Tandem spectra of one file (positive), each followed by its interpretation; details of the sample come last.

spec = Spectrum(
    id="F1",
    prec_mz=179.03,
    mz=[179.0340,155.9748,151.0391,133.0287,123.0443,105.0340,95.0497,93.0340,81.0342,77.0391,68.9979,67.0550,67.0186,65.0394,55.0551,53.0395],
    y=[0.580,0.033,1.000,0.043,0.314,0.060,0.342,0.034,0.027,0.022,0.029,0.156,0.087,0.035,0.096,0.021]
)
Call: By mass alone: 123.0443 C7H7O2+. tR 48 s.

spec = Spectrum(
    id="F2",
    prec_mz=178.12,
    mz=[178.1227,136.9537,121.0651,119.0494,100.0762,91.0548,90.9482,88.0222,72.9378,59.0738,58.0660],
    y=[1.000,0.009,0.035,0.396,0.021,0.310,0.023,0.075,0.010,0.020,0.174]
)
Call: By mass alone: 100.0762 C5H10NO+. tR 48 s.

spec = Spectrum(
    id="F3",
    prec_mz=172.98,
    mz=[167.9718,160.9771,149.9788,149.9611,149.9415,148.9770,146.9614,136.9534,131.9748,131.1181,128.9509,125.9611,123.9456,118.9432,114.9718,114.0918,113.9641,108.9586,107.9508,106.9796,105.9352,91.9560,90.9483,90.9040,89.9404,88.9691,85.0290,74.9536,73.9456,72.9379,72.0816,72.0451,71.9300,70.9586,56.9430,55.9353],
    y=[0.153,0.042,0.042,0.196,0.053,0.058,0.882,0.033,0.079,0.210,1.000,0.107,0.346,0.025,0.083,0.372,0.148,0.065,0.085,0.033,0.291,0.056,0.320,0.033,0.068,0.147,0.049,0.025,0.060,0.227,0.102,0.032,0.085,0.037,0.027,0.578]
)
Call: Likely inorganic or metal-containing ion. (p = 0.80). tR 49 s.

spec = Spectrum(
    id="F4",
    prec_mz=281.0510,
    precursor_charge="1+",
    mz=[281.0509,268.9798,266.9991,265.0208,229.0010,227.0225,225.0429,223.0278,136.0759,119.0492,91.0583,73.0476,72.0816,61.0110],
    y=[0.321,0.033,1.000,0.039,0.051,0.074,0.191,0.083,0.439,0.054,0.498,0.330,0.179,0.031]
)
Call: Likely metal adduct ion. (p = 0.82). tR 49 s.

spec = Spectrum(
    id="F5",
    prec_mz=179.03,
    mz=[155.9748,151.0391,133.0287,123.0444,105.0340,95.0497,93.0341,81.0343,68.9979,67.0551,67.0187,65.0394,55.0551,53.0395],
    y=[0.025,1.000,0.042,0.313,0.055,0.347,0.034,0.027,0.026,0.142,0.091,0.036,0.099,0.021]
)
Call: By mass alone: 123.0444 C7H7O2+. tR 50 s.

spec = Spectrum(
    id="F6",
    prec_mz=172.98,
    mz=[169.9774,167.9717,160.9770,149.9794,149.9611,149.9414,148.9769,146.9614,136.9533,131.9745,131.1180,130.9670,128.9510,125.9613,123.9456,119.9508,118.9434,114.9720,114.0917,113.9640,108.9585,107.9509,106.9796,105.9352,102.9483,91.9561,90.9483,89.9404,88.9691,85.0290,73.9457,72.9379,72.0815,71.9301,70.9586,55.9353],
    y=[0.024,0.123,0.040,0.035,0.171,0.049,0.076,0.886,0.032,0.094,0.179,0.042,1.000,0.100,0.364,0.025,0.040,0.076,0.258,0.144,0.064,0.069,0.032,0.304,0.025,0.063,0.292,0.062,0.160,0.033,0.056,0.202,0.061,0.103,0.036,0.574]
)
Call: Likely inorganic or metal-containing ion. (p = 0.80). tR 51 s.

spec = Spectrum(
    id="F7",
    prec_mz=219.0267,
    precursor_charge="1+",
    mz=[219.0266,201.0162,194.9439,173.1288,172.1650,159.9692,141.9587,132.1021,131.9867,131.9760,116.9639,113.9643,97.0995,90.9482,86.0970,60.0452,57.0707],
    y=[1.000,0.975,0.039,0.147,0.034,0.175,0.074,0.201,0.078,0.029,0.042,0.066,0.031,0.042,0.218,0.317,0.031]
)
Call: No annotation. tR 51 s.

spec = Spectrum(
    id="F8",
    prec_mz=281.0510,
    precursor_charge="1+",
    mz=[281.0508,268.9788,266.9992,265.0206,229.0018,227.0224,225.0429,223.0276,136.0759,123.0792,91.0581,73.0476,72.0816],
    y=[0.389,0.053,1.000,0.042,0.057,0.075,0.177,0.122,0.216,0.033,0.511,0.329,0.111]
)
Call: Likely siloxane background ion. (p = 0.95). tR 51 s.

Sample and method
Source: Epicoccum nigrum
Acquired on: Q Exactive Plus
Preparation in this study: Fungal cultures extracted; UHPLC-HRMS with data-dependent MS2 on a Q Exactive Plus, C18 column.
Sample: method: UHPLC-HRMS ddMS2 C18 Q Exactive Plus
Title: environmental fungi dataset 01
